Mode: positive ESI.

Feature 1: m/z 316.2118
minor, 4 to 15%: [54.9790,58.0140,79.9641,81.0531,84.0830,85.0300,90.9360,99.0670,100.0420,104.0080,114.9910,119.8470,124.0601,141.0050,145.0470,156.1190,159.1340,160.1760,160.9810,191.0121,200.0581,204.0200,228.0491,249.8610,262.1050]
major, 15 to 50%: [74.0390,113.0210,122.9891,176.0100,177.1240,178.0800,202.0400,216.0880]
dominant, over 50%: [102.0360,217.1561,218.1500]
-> Tentative composition C16H30NO5+. Some main peaks are unassigned, so the spectrum may be mixed. Eluted at 374 s.

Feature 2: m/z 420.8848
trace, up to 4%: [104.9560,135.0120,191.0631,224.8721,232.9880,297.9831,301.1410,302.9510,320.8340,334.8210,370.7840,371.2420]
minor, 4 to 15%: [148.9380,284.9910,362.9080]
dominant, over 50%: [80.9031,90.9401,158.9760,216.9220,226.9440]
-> Reads as inorganic or metal-containing ion. Eluted at 375 s.

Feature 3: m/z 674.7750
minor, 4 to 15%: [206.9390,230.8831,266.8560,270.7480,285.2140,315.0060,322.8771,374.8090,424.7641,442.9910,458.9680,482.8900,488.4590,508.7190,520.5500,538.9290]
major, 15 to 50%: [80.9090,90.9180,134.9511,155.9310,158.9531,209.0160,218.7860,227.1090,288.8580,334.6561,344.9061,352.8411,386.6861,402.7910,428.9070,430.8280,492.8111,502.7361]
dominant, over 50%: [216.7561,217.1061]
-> Reads as inorganic or metal-containing ion. Eluted at 375 s.

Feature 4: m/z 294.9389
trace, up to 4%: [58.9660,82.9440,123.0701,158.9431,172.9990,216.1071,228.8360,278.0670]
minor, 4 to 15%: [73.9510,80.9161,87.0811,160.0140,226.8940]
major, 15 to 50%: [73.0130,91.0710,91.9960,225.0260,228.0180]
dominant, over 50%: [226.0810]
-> Reads as salt cluster ion (C4O4F6Na3+). A better scan would help confirm this. Eluted at 375 s.

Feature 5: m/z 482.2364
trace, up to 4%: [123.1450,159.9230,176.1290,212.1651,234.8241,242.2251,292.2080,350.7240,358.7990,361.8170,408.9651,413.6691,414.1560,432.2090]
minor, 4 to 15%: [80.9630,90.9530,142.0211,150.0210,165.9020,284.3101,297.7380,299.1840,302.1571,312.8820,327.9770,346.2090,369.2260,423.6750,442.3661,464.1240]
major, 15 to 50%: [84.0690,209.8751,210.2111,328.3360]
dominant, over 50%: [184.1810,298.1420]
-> Tentative composition C22H37NNaO9+. This ion alone may not settle the call. Eluted at 375 s.

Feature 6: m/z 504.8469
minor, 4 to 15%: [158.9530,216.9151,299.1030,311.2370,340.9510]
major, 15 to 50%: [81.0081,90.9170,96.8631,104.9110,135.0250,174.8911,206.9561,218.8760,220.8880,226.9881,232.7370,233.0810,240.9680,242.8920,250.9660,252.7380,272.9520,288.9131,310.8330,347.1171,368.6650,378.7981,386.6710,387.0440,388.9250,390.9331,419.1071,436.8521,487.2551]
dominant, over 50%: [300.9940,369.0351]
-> Reads as inorganic or metal-containing ion. Eluted at 375 s.

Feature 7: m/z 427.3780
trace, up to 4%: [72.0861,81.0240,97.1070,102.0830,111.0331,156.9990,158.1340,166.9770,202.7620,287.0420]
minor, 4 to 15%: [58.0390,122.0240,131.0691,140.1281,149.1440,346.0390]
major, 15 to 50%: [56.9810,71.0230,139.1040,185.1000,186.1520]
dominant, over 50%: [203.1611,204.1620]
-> Composition C26H51O4+; not identified further. A better scan would help confirm this. Some main peaks are unassigned, so the spectrum may be mixed. Eluted at 375 s.

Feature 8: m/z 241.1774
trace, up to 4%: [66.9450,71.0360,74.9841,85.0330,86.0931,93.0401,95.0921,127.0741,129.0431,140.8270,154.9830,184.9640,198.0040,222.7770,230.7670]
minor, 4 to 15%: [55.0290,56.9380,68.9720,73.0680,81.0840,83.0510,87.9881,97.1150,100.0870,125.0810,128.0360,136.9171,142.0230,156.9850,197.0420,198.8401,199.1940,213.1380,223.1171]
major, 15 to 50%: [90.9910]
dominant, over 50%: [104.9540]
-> No formula scored well. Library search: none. Eluted at 375 s.

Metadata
Source: Homo sapiens
Acquired on: Orbitrap Eclipse
Material: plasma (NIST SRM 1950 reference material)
Method: MS/MS in quadrupole linear ion trap
Title: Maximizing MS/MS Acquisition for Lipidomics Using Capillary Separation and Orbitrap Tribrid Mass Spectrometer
Keywords: lipidomics, nanoLC, tribrid instrument
